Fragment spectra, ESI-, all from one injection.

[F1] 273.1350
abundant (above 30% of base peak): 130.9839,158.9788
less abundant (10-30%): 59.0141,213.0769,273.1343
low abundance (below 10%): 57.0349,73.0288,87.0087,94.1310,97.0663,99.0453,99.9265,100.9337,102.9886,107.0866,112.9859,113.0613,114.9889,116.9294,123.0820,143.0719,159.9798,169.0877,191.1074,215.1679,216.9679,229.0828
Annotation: Ion formula probably C13H21O6-. This spectrum alone may not be enough to confirm it. Much of the strong signal is not assigned to this ion. The spectrum may be mixed. Retention 2.4 min. CE 28.

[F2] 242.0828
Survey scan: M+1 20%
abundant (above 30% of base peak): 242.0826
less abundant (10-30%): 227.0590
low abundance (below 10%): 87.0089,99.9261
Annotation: C14H12NO3-; most likely C14H13NO3 as [M-H]-. No structure assigned. Confidence 0.74. Retention 2.4 min. CE 28.
Assigned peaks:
  227.0590: C13H9NO3-•
  242.0826: C14H12NO3- (precursor)

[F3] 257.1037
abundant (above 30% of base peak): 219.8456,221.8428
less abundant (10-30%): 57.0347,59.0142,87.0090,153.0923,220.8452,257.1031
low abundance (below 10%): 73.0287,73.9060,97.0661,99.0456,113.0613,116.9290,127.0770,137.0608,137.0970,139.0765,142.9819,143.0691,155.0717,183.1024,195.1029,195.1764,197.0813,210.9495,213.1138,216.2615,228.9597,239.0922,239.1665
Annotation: Ion formula probably C12H17O6-. Another ion of the same compound would help confirm this. The spectrum may be mixed. Retention 2.5 min. CE 28.

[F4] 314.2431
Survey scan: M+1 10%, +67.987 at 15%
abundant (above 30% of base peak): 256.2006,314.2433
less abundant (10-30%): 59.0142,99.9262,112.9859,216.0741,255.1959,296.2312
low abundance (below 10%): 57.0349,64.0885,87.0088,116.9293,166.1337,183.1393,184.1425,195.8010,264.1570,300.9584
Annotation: Ion formula probably C18H33O4-. What was isolated is the M+1 isotope of that ion. Retention 2.5 min. CE 28.

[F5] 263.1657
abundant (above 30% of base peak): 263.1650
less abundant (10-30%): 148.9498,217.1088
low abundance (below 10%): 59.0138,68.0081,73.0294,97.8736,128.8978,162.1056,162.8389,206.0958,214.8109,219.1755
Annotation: Ion formula probably C16H23O3-. The spectrum may be mixed. Retention 2.5 min. CE 28.

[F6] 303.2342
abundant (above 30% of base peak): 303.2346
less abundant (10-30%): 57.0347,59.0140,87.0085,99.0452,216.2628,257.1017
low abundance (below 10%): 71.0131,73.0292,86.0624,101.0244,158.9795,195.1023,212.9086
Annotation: Ion formula C20H31O2-; adduct and structure open. A better scan would help confirm this. The spectrum may be mixed. Retention 2.5 min. CE 28.

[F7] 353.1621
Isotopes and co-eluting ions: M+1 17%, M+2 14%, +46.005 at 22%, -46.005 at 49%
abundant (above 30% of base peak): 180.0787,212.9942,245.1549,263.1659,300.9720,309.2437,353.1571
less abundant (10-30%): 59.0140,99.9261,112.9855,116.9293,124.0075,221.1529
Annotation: Ion formula probably C18H25O7-. Another ion of the same compound would help confirm this. Retention 2.5 min. CE 28.

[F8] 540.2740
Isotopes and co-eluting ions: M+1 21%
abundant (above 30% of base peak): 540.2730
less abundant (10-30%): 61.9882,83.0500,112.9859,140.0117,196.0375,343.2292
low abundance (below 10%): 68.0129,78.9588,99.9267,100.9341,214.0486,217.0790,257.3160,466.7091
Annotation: Ion formula C27H43NO8P-; adduct and structure open. A better scan would help confirm this. Confidence 0.95. Retention 2.5 min. CE 28.
Assigned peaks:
  78.9588: O3P-
  83.0500: C5H7O-
  140.0117: C2H7NO4P-
  196.0375: C5H11NO5P-
  214.0486: C5H13NO6P-
  343.2292: C22H31O3-
  540.2730: C27H43NO8P- (precursor)

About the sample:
Organism or sample type: Mus musculus
Mass spectrometer: Thermo Q Exactive HF hybrid Orbitrap
Medium: standard chow diet
Material: liver
Title: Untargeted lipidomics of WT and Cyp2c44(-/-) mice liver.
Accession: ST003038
